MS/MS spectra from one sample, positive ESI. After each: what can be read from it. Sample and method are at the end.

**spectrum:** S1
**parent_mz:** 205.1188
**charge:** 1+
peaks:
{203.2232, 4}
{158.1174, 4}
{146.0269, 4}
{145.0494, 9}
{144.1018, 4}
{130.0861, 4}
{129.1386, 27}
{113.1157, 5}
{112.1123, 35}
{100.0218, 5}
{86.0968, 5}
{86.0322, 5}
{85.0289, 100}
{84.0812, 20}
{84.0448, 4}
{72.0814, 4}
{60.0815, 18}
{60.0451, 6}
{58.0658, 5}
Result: Fragment formulas: 112.1123 C7H14N+, 85.0289 C4H5O2+. Best ion formula, uncertain: C8H17N2O4+. (p = 0.54). RT = 0.5 min.
Possible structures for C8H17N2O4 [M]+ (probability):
- (2-carbamoyloxy-3-carboxypropyl)-trimethylazanium, C[N+](C)(C)CC(CC(=O)O)OC(N)=O (11%)
- other (89%)

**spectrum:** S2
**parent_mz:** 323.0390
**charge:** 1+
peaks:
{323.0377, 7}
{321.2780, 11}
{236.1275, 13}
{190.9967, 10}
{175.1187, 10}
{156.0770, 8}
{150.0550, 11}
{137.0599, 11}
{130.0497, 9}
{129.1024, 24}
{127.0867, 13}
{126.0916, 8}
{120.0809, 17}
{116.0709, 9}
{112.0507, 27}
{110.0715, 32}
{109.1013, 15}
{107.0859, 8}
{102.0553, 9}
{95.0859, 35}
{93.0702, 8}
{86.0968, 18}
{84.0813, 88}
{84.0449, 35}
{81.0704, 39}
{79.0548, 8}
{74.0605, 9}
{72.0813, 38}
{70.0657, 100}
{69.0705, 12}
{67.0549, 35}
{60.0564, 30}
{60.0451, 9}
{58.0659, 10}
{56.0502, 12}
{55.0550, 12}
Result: Mass differences fit C5H8O4 to 190.9967. By mass alone: 110.0715 C5H8N3+, 95.0859 C7H11+, 84.0813 C5H10N+, 84.0449 C4H6NO+, 81.0704 C6H9+, 72.0813 C4H10N+, 70.0657 C4H8N+, 67.0549 C5H7+. RT = 0.5 min

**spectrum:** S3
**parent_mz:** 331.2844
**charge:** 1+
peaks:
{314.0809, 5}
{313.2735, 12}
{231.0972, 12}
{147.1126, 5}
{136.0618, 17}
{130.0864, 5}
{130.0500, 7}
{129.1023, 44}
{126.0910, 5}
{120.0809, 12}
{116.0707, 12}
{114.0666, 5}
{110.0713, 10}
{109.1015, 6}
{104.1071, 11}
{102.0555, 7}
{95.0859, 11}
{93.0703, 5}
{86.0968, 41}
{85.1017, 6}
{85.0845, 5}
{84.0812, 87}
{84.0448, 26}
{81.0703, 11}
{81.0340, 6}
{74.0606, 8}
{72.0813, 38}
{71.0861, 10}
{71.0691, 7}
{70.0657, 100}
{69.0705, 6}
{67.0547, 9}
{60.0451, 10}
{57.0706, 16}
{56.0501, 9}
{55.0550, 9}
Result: Mass differences fit H2O to 313.2735. By mass alone: 120.0809 C8H10N+, 116.0707 C5H10NO2+, 86.0968 C5H12N+, 84.0812 C5H10N+, 84.0448 C4H6NO+, 72.0813 C4H10N+, 70.0657 C4H8N+, 57.0706 C4H9+. RT = 0.6 min

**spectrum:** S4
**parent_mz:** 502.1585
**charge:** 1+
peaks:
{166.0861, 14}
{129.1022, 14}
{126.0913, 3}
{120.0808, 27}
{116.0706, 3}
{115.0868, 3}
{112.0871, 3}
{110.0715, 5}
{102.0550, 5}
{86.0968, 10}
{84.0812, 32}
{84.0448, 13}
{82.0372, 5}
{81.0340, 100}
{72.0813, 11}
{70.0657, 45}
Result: By mass alone: 120.0808 C8H10N+, 102.0550 C4H8NO2+, 86.0968 C5H12N+, 84.0812 C5H10N+, 84.0448 C4H6NO+, 81.0340 C5H5O+, 72.0813 C4H10N+, 70.0657 C4H8N+. RT = 0.6 min

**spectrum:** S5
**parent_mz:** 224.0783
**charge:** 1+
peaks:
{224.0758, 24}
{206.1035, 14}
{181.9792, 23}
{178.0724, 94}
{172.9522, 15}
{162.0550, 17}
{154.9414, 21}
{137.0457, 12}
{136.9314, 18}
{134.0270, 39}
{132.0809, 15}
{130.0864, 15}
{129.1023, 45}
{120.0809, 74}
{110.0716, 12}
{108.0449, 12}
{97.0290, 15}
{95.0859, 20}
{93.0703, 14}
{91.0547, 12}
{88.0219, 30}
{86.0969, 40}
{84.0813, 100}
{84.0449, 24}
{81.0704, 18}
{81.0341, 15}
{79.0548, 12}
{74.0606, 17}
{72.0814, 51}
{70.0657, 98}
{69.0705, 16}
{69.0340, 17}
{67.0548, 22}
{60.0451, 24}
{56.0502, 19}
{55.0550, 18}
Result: Mass differences fit CH2O2 to 178.0724. Assigned ions: 84.0813 C5H10N+, 70.0657 C4H8N+. Best ion formula, uncertain: C8H10N5O3+. (p = 0.68). RT = 0.6 min.
Possible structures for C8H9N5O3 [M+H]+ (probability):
- 2-[(6-oxo-1,7-dihydropurin-2-yl)amino]propanoic acid, CC(Nc1nc2nc[nH]c2c(=O)[nH]1)C(=O)O (47%)
- other (53%)

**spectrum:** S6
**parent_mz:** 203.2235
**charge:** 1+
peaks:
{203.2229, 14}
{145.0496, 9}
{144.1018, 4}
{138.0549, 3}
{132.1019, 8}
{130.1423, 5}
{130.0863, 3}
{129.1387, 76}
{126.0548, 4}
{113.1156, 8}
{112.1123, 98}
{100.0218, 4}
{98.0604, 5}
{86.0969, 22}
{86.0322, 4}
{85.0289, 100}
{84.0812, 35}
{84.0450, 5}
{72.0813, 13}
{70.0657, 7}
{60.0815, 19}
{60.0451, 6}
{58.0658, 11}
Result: Fragment formulas: 129.1387 C7H17N2+, 86.0969 C5H12N+, 84.0812 C5H10N+. Spermine, NCCCNCCCCNCCCN; C10H26N4, [M+H]+. No standard was run. Much of the strong signal is not assigned to this ion. RT = 0.6 min

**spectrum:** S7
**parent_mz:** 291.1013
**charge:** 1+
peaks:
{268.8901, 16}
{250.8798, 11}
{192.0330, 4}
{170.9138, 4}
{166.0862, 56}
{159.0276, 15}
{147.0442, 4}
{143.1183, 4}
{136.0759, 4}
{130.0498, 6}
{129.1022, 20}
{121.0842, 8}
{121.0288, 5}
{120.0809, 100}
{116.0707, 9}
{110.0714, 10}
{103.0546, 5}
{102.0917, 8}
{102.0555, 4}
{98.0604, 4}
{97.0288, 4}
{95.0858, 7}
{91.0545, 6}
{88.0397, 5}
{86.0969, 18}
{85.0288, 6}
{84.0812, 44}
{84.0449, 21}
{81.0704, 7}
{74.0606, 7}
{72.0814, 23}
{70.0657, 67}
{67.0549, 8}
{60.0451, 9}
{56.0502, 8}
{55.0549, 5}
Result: By mass alone: 120.0809 C8H10N+, 110.0714 C5H8N3+, 86.0969 C5H12N+, 84.0812 C5H10N+, 84.0449 C4H6NO+, 72.0814 C4H10N+, 70.0657 C4H8N+, 60.0451 C2H6NO+. Formula candidates: C11H19N2O5S+ (score 0.37, explains 85%). RT = 0.6 min

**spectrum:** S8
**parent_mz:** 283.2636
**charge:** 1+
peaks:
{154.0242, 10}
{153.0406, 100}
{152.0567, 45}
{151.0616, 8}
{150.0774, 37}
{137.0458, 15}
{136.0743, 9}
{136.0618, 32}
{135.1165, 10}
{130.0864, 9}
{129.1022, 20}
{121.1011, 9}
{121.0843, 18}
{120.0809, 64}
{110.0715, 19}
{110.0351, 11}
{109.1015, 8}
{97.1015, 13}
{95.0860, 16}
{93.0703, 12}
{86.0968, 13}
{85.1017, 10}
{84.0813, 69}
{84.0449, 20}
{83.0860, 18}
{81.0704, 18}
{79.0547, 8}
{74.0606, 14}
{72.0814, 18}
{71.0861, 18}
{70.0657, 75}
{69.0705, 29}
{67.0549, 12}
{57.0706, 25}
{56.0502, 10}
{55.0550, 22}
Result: By mass alone: 83.0860 C6H11+, 81.0704 C6H9+, 72.0814 C4H10N+, 71.0861 C5H11+, 70.0657 C4H8N+, 69.0705 C5H9+, 57.0706 C4H9+, 55.0550 C4H7+. RT = 0.6 min

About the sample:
Source: Mus musculus
Acquired on: Q Exactive Plus
Preparation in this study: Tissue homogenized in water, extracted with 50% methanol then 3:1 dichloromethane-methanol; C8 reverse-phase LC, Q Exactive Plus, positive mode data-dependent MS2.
Sample: treatment: benznidazole; health: acute Chagas disease (T. cruzi infected); material: large intestine tissue; intestine segment position: B; time: 10 days of treatment
Dataset: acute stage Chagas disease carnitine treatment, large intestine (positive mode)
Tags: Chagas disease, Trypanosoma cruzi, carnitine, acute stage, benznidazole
